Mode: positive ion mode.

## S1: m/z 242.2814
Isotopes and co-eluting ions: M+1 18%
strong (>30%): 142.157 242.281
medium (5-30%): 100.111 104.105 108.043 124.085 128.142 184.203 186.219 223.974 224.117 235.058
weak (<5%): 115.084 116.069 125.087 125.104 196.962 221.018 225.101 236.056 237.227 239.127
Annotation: Tentatively Tetrabutylammonium, CCCC[N+](CCCC)(CCCC)CCCC or a related isomer (C16H36N, [M]+). Eluted at 2.5 min. CE 17.

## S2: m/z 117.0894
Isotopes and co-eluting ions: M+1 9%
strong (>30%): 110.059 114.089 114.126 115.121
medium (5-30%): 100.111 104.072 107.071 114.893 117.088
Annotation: Tentative composition C6H13O2+. May be an in-source fragment. Some main peaks are unassigned, so the spectrum may be mixed. Eluted at 2.4 min. CE 6.9.

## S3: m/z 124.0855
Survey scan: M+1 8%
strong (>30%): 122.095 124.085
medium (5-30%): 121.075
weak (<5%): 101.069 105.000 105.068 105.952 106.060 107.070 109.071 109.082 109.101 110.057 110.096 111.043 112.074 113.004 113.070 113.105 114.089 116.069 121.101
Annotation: Tentative composition C6H10N3+. The call may need more than this one scan. Eluted at 2.5 min. CE 7.

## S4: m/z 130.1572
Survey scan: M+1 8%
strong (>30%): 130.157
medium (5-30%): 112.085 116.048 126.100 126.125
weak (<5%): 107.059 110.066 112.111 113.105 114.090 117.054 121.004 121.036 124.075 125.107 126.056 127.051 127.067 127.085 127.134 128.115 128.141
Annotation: Unknown. Eluted at 2.2 min. CE 8.

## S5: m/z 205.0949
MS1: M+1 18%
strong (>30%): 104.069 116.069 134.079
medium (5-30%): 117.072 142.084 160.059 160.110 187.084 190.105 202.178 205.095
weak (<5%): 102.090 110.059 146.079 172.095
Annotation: Composition C11H13N2O2+; not identified further. A better scan would help confirm this. Eluted at 2.4 min. CE 14.

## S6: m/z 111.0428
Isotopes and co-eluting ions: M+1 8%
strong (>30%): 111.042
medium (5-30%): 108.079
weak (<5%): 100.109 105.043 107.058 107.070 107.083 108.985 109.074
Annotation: Tentative composition C6H7O2+. May be an in-source fragment. Eluted at 2.4 min. CE 6.

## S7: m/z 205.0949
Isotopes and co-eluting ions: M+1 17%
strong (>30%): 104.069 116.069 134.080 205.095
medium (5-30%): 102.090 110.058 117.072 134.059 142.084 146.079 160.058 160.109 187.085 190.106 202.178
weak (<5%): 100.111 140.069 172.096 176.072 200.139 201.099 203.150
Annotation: Tentative composition C11H13N2O2+. A better scan would help confirm this. Eluted at 2.3 min. CE 14.

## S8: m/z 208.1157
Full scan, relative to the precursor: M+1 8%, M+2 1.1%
strong (>30%): 104.069 [C4H10NO2+] 116.069 [C5H10NO2+] 134.079 [C5H12NO3+] 208.115 [C8H18NO5+ precursor]
medium (5-30%): 110.057 117.072 126.100 142.084 [C7H12NO2+] 187.083 190.106 [C8H16NO4+] 205.095 206.097
weak (<5%): 102.091 130.086 135.081 160.057 202.176 204.134
Annotation: Tentative composition C8H18NO5+. Eluted at 2.5 min. CE 14.

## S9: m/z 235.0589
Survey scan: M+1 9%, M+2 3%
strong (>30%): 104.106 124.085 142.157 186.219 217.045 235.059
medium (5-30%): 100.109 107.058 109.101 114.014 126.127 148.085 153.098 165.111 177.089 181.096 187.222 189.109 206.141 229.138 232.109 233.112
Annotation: By mass alone: 124.085 C6H10N3+. Eluted at 2.4 min. CE 16.

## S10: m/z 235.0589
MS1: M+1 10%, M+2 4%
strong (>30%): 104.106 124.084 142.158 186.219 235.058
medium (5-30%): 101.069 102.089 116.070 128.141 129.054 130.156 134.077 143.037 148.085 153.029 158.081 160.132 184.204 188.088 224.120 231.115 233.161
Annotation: By mass alone: 158.081 C7H12NO3+, 129.054 C6H9O3+, 116.070 C5H10NO2+. Eluted at 2.3 min. CE 16.

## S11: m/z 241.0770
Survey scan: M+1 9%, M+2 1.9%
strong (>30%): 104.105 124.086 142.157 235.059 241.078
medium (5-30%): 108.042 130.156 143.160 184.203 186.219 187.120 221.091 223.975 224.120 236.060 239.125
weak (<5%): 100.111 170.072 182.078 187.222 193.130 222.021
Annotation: Not annotated. Eluted at 2.4 min. CE 17.

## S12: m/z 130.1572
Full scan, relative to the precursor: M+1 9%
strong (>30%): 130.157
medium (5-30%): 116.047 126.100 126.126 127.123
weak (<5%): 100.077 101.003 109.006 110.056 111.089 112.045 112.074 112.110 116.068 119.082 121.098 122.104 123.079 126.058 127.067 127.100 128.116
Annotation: No confident match or formula. Eluted at 2.4 min. CE 8.

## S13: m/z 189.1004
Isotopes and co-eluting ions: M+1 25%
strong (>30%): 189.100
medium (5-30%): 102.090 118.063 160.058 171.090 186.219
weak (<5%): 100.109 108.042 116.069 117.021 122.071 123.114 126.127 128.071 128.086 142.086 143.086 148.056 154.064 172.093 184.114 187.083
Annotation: Tentative composition C11H13N2O+. Eluted at 2.3 min. CE 13.

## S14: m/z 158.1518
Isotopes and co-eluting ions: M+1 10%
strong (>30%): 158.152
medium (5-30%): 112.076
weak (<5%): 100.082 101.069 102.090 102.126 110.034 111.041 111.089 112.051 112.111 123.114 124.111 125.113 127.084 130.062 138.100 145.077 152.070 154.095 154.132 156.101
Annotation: Tentative composition C9H20NO+. The call may need more than this one scan. Eluted at 2.5 min. CE 10.

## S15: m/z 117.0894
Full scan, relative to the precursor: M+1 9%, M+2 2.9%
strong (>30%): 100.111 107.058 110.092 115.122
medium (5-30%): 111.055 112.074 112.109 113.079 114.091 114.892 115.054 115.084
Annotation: No annotation. Eluted at 2.3 min. CE 6.9.

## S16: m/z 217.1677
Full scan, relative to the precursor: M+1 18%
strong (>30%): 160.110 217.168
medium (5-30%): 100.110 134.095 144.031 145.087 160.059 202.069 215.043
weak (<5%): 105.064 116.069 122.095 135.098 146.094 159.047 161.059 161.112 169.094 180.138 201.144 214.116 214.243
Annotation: By mass alone: 134.095 C9H12N+, 122.095 C8H12N+. Eluted at 2.4 min. CE 15.

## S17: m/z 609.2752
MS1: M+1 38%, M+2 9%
strong (>30%): 174.089 [C11H12NO+] 195.063 [C10H11O4+ from *C(=O)c1cc(OC)c(OC)c(OC)c1]
medium (5-30%): 112.894 133.084 148.924 159.067 175.093 196.066 221.019 221.081 236.126 [C13H18NO3+] 239.032 310.307 311.125 [C19H19O4+] 333.136 [C24H17N2+] 334.139 [C21H20NO3+] 351.150 365.178 [C16H29O9+] 395.194 [C23H27N2O4+] 397.208 [C23H29N2O4+] 595.367 605.419
Annotation: Likely Reserpine, COC(=O)C1C2CC3c4[nH]c5cc(OC)ccc5c4CCN3CC2CC(OC(=O)c2cc(OC)c(OC)c(OC)c2)C1OC (C33H40N2O9, [M+H]+). Eluted at 2.2 min. CE 46.
Structure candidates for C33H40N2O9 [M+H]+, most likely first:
- Reserpine, COC(=O)C1C2CC3c4[nH]c5cc(OC)ccc5c4CCN3CC2CC(OC(=O)c2cc(OC)c(OC)c(OC)c2)C1OC (0.72)
- Methoserpidine, COC(=O)C1C2CC3c4[nH]c5ccc(OC)cc5c4CCN3CC2CC(OC(=O)c2cc(OC)c(OC)c(OC)c2)C1OC (0.22)
- none of these (0.06)

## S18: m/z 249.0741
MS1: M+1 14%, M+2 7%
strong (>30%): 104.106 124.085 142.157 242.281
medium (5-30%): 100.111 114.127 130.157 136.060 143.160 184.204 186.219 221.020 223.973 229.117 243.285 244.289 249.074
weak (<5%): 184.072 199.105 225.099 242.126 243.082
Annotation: By mass alone: 124.085 C6H10N3+, 104.106 C5H14NO+, 100.111 C6H14N+. Eluted at 2.2 min. CE 17.

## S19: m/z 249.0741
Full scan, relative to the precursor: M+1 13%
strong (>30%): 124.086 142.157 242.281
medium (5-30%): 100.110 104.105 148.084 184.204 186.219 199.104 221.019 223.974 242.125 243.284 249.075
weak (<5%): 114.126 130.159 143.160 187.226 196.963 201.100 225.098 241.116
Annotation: By mass alone: 124.086 C6H10N3+, 104.105 C5H14NO+. Eluted at 2.4 min. CE 17.

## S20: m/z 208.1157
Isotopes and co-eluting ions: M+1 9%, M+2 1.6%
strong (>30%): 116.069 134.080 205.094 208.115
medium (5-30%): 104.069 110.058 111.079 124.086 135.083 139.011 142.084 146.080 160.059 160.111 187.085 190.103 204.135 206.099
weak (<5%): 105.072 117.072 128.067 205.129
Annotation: By mass alone: 160.111 C11H14N+, 146.080 C6H12NO3+, 134.080 C5H12NO3+, 124.086 C6H10N3+, 116.069 C5H10NO2+. Eluted at 2.4 min. CE 14.

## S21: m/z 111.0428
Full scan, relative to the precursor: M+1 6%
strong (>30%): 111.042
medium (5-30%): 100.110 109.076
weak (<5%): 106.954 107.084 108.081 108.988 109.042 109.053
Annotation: Tentative composition C6H7O2+. May be an in-source fragment. Eluted at 2.2 min. CE 6.

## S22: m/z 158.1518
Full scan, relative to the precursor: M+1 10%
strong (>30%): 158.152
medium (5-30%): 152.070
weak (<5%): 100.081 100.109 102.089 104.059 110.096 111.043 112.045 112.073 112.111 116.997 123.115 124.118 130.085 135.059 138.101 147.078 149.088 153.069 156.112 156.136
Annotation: Losses from the precursor: H2O + NH3 to 123.115, C2H6O to 112.111, C4H8 to 102.089. By mass alone: 112.111 C7H14N+. Eluted at 2.4 min. CE 10.

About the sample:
Organism: Homo sapiens
Instrument: Agilent 6550 QTOF
This injection: material: follicular fluid; method: HILIC positive mode; fertility status: Control; sample source: Follicular fluid
Title: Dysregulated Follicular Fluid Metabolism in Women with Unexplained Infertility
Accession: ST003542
